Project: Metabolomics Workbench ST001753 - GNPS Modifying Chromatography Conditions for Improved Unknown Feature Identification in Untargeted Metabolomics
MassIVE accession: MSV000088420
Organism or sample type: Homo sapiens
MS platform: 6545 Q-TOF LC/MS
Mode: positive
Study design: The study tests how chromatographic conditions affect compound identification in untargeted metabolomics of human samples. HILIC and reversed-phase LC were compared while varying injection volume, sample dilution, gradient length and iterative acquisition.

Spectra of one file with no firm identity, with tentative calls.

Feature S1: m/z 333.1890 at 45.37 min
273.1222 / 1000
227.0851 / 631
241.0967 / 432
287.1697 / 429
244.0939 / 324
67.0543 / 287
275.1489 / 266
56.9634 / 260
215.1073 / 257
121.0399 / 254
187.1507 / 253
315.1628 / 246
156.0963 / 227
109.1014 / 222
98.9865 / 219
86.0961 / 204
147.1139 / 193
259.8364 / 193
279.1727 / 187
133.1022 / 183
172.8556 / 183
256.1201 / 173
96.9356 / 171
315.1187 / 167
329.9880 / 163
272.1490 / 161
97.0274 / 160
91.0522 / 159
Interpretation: Low-mass fragments fit 133.1022 C10H13+, 109.1014 C8H13+, 86.0961 C5H12N+, 67.0543 C5H7+.

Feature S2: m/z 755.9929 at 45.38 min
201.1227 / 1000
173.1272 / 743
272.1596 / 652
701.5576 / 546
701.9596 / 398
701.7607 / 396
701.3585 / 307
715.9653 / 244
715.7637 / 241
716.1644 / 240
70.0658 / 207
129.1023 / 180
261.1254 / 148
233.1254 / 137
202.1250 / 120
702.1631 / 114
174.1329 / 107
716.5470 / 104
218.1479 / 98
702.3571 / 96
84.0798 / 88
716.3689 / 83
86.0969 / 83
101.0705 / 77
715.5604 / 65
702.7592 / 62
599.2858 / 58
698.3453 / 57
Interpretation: Losses from the precursor: 3 H2O to 701.9596. Low-mass fragments fit 101.0705 C4H9N2O+, 86.0969 C5H12N+, 84.0798 C5H10N+, 70.0658 C4H8N+.

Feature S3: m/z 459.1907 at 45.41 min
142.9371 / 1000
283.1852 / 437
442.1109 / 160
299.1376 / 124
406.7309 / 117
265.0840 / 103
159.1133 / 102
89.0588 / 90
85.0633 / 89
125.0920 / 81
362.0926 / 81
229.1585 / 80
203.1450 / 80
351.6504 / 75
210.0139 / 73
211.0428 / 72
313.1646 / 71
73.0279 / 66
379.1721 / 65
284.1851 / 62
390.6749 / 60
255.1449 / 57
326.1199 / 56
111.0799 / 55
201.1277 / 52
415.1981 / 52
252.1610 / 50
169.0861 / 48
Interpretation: Low-mass fragments fit 89.0588 C4H9O2+, 73.0279 C3H5O2+.
